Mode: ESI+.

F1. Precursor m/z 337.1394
strong (>30%): 337.1409 [C16H21N2O6+ precursor]
medium (5-30%): 196.0973 [C10H14NO3+ loss of C6H7NO3] 142.0503 [C6H8NO3+ loss of C10H13NO3] 70.0659 [C4H8N+] 222.0882 319.1307 [C16H19N2O5+ loss of H2O] 96.0451 [C5H6NO+]
weak (<5%): 293.1504 [C15H21N2O4+ loss of CO2] 130.0503 [C5H8NO3+] 198.1127 [C10H16NO3+ loss of C6H5NO3] 164.1073 [C10H14NO+ loss of C6H7NO5] 235.1451 [C13H19N2O2+ loss of C3H2O4] 224.0924 [C11H14NO4+ loss of C5H7NO2] 84.0452 [C4H6NO+] 114.0555 [C5H8NO2+] 84.0816 [C5H10N+] 81.0342 [C5H5O+] 116.0711 [C5H10NO2+] 72.0816 [C4H10N+] 110.0716 291.1378 211.1441 242.1034 [C11H16NO5+ loss of C5H5NO] 292.1309 86.0973 [C5H12N+] 211.1089 [C10H15N2O3+ loss of C6H6O3] 249.0868 156.0775
-> Ion formula probably C16H21N2O6+. A better scan would help confirm this. Confidence 0.78. RT = 327 s

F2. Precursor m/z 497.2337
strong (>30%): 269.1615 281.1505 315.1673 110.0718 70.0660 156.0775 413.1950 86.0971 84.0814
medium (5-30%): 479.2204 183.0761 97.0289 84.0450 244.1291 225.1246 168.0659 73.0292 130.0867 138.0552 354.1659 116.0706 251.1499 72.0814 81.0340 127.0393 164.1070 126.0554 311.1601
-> By mass alone: 168.0659 C8H10NO3+, 156.0775 C6H10N3O2+, 138.0552 C7H8NO2+, 130.0867 C6H12NO2+, 127.0393 C6H7O3+, 126.0554 C6H8NO2+, 116.0706 C5H10NO2+, 110.0718 C5H8N3+, 97.0289 C5H5O2+, 86.0971 C5H12N+, 84.0814 C5H10N+, 84.0450 C4H6NO+, 81.0340 C5H5O+, 73.0292 C3H5O2+, 72.0814 C4H10N+, 70.0660 C4H8N+. No confident formula. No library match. RT = 327 s

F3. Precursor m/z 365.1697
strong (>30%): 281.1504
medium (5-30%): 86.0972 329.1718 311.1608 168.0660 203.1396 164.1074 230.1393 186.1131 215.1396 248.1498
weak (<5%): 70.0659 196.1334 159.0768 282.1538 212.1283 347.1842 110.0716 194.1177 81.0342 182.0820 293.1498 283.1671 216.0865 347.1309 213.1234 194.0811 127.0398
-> By mass alone: 168.0660 C8H10NO3+, 164.1074 C10H14NO+, 86.0972 C5H12N+. Formula candidates: C18H25N2O6+ (score 0.21, explains 91%). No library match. RT = 328 s

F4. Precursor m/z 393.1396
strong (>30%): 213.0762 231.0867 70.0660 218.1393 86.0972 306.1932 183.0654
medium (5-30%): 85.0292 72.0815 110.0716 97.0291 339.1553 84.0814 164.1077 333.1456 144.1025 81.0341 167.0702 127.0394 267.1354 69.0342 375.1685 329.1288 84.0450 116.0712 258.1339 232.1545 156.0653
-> Mass differences fit C12H20O10 to 69.0342. By mass alone: 164.1077 C10H14NO+, 144.1025 C7H14NO2+, 127.0394 C6H7O3+, 116.0712 C5H10NO2+, 110.0716 C5H8N3+, 97.0291 C5H5O2+, 86.0972 C5H12N+, 85.0292 C4H5O2+, 84.0814 C5H10N+, 84.0450 C4H6NO+, 81.0341 C5H5O+, 72.0815 C4H10N+, 70.0660 C4H8N+, 69.0342 C4H5O+. No confident formula. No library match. RT = 326 s

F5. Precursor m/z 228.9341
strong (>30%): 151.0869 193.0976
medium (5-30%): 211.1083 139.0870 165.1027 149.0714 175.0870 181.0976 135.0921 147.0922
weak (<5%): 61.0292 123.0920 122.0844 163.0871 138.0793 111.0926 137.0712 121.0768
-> No confident formula. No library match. RT = 327 s

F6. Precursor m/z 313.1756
strong (>30%): 313.1772 [C15H25N2O5+ precursor]
medium (5-30%): 70.0659 [C4H8N+] 278.1509 295.1316 223.1447 [C12H19N2O2+ loss of C3H6O3] 86.0972 [C5H12N+] 214.1276 72.0816 [C4H10N+]
weak (<5%): 110.0718 153.0549 [C8H9O3+ loss of C7H16N2O2] 213.1233 [C10H17N2O3+ loss of C5H8O2] 223.1082 [C11H15N2O3+ loss of C4H10O2] 81.0341 [C5H5O+] 84.0816 [C5H10N+] 138.0547 [C7H8NO2+ loss of C8H17NO3] 296.1611 296.1132 151.1235 [C9H15N2+ loss of C6H10O5] 135.0920 [C8H11N2+ loss of C7H14O5] 116.0710 [C5H10NO2+ loss of C10H15NO3] 237.0560 97.0293 [C5H5O2+] 255.1340 230.1287 84.0450 [C4H6NO+] 164.1196 [C11H16O+•] 156.0788 170.1374
-> Ion formula probably C15H25N2O5+. Confidence 0.56. RT = 327 s

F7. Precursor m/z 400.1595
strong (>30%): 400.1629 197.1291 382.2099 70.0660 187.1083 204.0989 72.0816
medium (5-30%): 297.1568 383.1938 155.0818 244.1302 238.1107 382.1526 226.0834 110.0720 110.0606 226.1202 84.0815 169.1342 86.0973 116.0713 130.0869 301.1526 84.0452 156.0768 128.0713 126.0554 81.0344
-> By mass alone: 169.1342 C9H17N2O+, 155.0818 C7H11N2O2+, 130.0869 C6H12NO2+, 128.0713 C6H10NO2+, 126.0554 C6H8NO2+, 116.0713 C5H10NO2+, 110.0720 C5H8N3+, 110.0606 C6H8NO+, 86.0973 C5H12N+, 84.0815 C5H10N+, 84.0452 C4H6NO+, 81.0344 C5H5O+, 72.0816 C4H10N+, 70.0660 C4H8N+. No confident formula. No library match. RT = 327 s

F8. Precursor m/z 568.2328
strong (>30%): 138.0554 [C7H8NO2+] 126.0556 [C6H8NO2+] 204.0864 168.0657 [C8H10NO3+] 70.0660 [C4H8N+] 186.0755 110.0719 [C5H8N3+]
medium (5-30%): 97.0292 [C5H5O2+] 84.0452 [C4H6NO+] 85.0291 [C4H5O2+] 86.0972 [C5H12N+] 144.0663 [C6H10NO3+] 84.0817 [C5H10N+] 550.2165 156.0770 [C6H10N3O2+] 81.0343 [C5H5O+] 73.0291 [C3H5O2+] 365.1316 [C11H25O13+] 136.0763 [C8H10NO+] 221.2153 72.0817 [C4H10N+] 102.0558 [C4H8NO2+] 209.0923 [C10H13N2O3+] 436.1733 [C20H26N3O8+ loss of C2H12O6] 130.0498 [C5H8NO3+] 116.0707 [C5H10NO2+] 453.1861 142.0524
-> Ion formula probably C22H38N3O14+. Confidence 0.81. RT = 327 s

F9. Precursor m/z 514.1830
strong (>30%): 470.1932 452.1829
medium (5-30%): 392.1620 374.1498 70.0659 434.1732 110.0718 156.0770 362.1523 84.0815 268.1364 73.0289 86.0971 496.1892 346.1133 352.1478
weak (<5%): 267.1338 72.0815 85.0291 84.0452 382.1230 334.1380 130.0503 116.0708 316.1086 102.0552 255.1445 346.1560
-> By mass alone: 156.0770 C6H10N3O2+, 110.0718 C5H8N3+, 86.0971 C5H12N+, 84.0815 C5H10N+, 73.0289 C3H5O2+, 70.0659 C4H8N+. No confident formula. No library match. RT = 327 s

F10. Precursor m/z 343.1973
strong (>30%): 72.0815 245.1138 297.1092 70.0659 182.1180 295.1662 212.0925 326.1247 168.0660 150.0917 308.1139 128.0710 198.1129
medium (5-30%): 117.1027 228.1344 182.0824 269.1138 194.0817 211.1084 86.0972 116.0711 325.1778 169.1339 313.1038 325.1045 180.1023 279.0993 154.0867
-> By mass alone: 169.1339 C9H17N2O+, 168.0660 C8H10NO3+, 154.0867 C8H12NO2+, 150.0917 C9H12NO+, 128.0710 C6H10NO2+, 117.1027 C5H13N2O+, 116.0711 C5H10NO2+, 86.0972 C5H12N+, 72.0815 C4H10N+, 70.0659 C4H8N+. No confident formula. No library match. RT = 327 s

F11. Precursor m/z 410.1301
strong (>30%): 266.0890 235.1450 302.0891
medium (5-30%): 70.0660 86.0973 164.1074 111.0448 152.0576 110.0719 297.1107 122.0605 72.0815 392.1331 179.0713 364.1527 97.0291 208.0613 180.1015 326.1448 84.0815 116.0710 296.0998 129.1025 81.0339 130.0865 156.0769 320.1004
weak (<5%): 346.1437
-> By mass alone: 164.1074 C10H14NO+, 156.0769 C6H10N3O2+, 130.0865 C6H12NO2+, 129.1025 C6H13N2O+, 122.0605 C7H8NO+, 116.0710 C5H10NO2+, 111.0448 C6H7O2+, 110.0719 C5H8N3+, 97.0291 C5H5O2+, 86.0973 C5H12N+, 84.0815 C5H10N+, 81.0339 C5H5O+, 72.0815 C4H10N+, 70.0660 C4H8N+. Formula candidates: C16H20N5O8+ (score 0.40, explains 85%). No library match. RT = 328 s

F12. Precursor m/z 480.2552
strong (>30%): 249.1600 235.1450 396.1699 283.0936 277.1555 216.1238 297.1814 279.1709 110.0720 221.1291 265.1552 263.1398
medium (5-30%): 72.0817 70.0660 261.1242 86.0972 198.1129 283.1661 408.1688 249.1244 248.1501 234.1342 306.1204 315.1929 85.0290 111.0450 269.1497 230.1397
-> By mass alone: 111.0450 C6H7O2+, 110.0720 C5H8N3+, 86.0972 C5H12N+, 85.0290 C4H5O2+, 72.0817 C4H10N+, 70.0660 C4H8N+. No confident formula. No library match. RT = 328 s

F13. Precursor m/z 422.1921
strong (>30%): 178.0869 [C10H12NO2+] 217.1190 [C9H17N2O4+]
medium (5-30%): 235.1448 [C13H19N2O2+ loss of C7H9NO5] 70.0660 [C4H8N+] 338.1722 [C16H24N3O5+ loss of C4H4O2] 422.1960 [C20H28N3O7+ precursor] 176.0926 [C7H14NO4+] 283.1663 [C14H23N2O4+ loss of C6H5NO3] 263.1399 [C14H19N2O3+ loss of C6H9NO4] 265.1554 [C14H21N2O3+ loss of C6H7NO4] 221.1289 [C12H17N2O2+] 188.0921 [C8H14NO4+] 247.1453 [C14H19N2O2+ loss of C6H9NO5] 110.0719 [C5H8N3+] 86.0972 [C5H12N+] 267.1349 [C13H19N2O4+ loss of C7H9NO3] 350.1723 [C17H24N3O5+ loss of C3H4O2]
weak (<5%): 275.1393 [C15H19N2O3+ loss of C5H9NO4] 249.1238 [C13H17N2O3+ loss of C7H11NO4] 368.1830 [C17H26N3O6+ loss of C3H2O] 157.1340 [C8H17N2O+] 269.1496 251.1390 289.1765 156.0775 260.0914 150.0917 130.0874
-> Ion formula probably C20H28N3O7+. A better scan would help confirm this. Confidence 0.71. RT = 328 s

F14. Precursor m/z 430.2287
strong (>30%): 70.0659 [C4H8N+] 101.0716 [C4H9N2O+] 72.0816 [C4H10N+] 110.0719 [C5H8N3+] 412.1633 227.1029 [C10H15N2O4+] 203.1025 84.0452 [C4H6NO+] 86.0970 [C5H12N+]
medium (5-30%): 116.0713 [C5H10NO2+] 253.0714 [C12H13O6+ loss of C6H19N5O] 253.1307 [C11H17N4O3+ loss of C7H15NO4] 84.0815 [C5H10N+] 156.0773 [C6H10N3O2+] 304.1532 394.1567 226.1208 [C12H18O4+•] 121.0289 [C7H5O2+] 81.0345 [C5H5O+] 85.0293 [C4H5O2+] 298.1332 [C17H18N2O3+•] 97.0289 [C5H5O2+] 162.0919 [C10H12NO+] 173.0926 [C7H13N2O3+] 102.0557 [C4H8NO2+] 237.1251 [C12H17N2O3+ loss of C6H15N3O4] 111.0445 [C6H7O2+] 256.0945 [C10H14N3O5+ loss of C8H18N2O2]
-> Ion formula probably C18H32N5O7+. Confidence 0.56. RT = 327 s

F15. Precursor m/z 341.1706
strong (>30%): 341.1726 [C16H25N2O6+ precursor] 116.0711 [C5H10NO2+]
medium (5-30%): 70.0659 [C4H8N+] 87.0448 [C4H7O2+] 237.1240 [C12H17N2O3+ loss of C4H8O3] 177.1028 [C10H13N2O+ loss of C6H12O5] 98.9848 195.1133 [C10H15N2O2+ loss of C6H10O4] 293.1512 [C15H21N2O4+ loss of CH4O2] 323.1266 255.1347 [C12H19N2O4+ loss of C4H6O2] 150.0916 [C9H12NO+ loss of C7H13NO5] 209.0568 [C9H9N2O4+ loss of C7H16O2] 109.0289 [C6H5O2+] 199.1069 84.0451 [C4H6NO+] 209.0928 [C10H13N2O3+ loss of C6H12O3] 225.1605 [C12H21N2O2+ loss of C4H4O4] 227.1033 [C10H15N2O4+ loss of C6H10O2] 81.0342 [C5H5O+] 209.1283 196.0606 [C9H10NO4+ loss of C7H15NO2] 181.0616 [C8H9N2O3+ loss of C8H16O3]
weak (<5%): 323.1633 213.1234 [C10H17N2O3+ loss of C6H8O3] 295.1269 278.1498 181.0981 [C9H13N2O2+ loss of C7H12O4]
-> Ion C16H25N2O6+, likely [M+H]+ of C16H24N2O6; structure open. Confidence 0.78. RT = 328 s.
Chance of each structure for C16H24N2O6 [M+H]+: Miridesap, O=C(O)C1CCCN1C(=O)CCCCC(=O)N1CCCC1C(=O)O: 0.08; CCC(C)C(NC(=O)C1OC1C(C)=O)C(=O)N1CCCC1C(=O)O: 0.04; not listed: 0.88

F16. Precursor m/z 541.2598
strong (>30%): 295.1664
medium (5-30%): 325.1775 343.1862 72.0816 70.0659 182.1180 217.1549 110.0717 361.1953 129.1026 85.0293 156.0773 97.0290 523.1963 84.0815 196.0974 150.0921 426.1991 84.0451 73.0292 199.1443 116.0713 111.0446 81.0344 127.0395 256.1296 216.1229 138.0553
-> Mass differences fit C12H20O10 to 217.1549. By mass alone: 156.0773 C6H10N3O2+, 150.0921 C9H12NO+, 138.0553 C7H8NO2+, 129.1026 C6H13N2O+, 127.0395 C6H7O3+, 116.0713 C5H10NO2+, 111.0446 C6H7O2+, 110.0717 C5H8N3+, 97.0290 C5H5O2+, 85.0293 C4H5O2+, 84.0815 C5H10N+, 84.0451 C4H6NO+, 81.0344 C5H5O+, 73.0292 C3H5O2+, 72.0816 C4H10N+, 70.0659 C4H8N+. No confident formula. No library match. RT = 327 s

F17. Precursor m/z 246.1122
strong (>30%): 246.1129 [C14H16NO3+ precursor]
medium (5-30%): 186.0919 [C12H12NO+ loss of C2H4O2] 185.0841 [C12H11NO+•] 72.0816 [C4H10N+ loss of C10H6O3] 200.1282 70.0659 [C4H8N+ loss of C10H8O3] 99.0447 [C5H7O2+ loss of C9H9NO]
weak (<5%): 200.0930 118.0868 130.0504 [C5H8NO3+ loss of C9H8] 84.0451 [C4H6NO+ loss of C10H10O2] 97.0291 [C5H5O2+ loss of C9H11NO] 168.0814 [C12H10N+ loss of C2H6O3] 86.0972 102.0557 [C4H8NO2+ loss of C10H8O] 184.0975 71.0691 81.0342 [C5H5O+ loss of C9H11NO2] 228.1255 127.0395 [C6H7O3+ loss of C8H9N] 148.0610 228.0862 182.0820 [C9H12NO3+ loss of C5H4] 229.0709 230.1030 69.0344 [C4H5O+ loss of C10H11NO2] 211.0603 136.0757 [C8H10NO+ loss of C6H6O2]
-> Ion formula probably C14H16NO3+. Confidence 0.82. RT = 326 s

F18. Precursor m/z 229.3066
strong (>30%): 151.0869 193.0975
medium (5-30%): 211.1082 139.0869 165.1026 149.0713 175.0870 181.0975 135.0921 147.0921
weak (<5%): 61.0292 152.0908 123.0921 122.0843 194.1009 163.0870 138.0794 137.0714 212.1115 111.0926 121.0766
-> No confident formula. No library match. RT = 327 s

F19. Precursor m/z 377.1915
strong (>30%): 293.1506 [C15H21N2O4+ loss of CH8O4] 341.1723 [C16H25N2O6+ loss of 2 H2O] 216.1237 [C10H18NO4+ loss of C6H11NO4]
medium (5-30%): 215.1398 [C10H19N2O3+ loss of C6H10O5] 116.0712 [C5H10NO2+] 70.0660 [C4H8N+] 359.1874 144.1023 [C7H14NO2+] 234.1347 [C10H20NO5+ loss of C6H9NO3] 128.0713 [C6H10NO2+] 323.1614 [C16H23N2O5+ loss of 3 H2O] 86.0972 [C5H12N+] 150.0916 [C9H12NO+] 145.1059 72.0815 [C4H10N+] 227.1394 [C11H19N2O3+ loss of C5H10O5] 198.1127 [C10H16NO3+ loss of C6H13NO5] 110.0720 184.1535 183.1505 [C10H19N2O+ loss of C6H10O7] 130.0871 [C6H12NO2+]
weak (<5%): 242.1026 [C11H16NO5+ loss of C5H13NO3] 166.0528 84.0814 [C5H10N+] 294.1545 180.1023 281.1513 81.0343
-> Ion C16H29N2O8+, likely [M+H]+ of C16H28N2O8; structure open. Confidence 0.88. RT = 328 s.
Chance of each structure for C16H28N2O8 [M+H]+: CC(C)C(NCC(=O)C(O)C(O)C(O)CO)C(=O)N1CCCC1C(=O)O (in silico): 0.09; CC(C)C(NCC1(O)OC(CO)C(O)C1O)C(=O)N1CCCC1C(=O)O (in silico): 0.05; not listed: 0.86

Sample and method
Source given for the study: cereal vinegar sediment (food)
Mass spectrometer: Q Exactive HF-X
Study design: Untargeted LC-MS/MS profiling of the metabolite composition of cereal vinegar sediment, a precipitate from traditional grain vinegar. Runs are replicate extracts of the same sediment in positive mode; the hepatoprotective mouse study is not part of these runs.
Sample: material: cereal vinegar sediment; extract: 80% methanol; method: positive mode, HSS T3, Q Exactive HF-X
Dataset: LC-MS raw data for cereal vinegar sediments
Keywords: cereal vinegar sediment, LC-MS
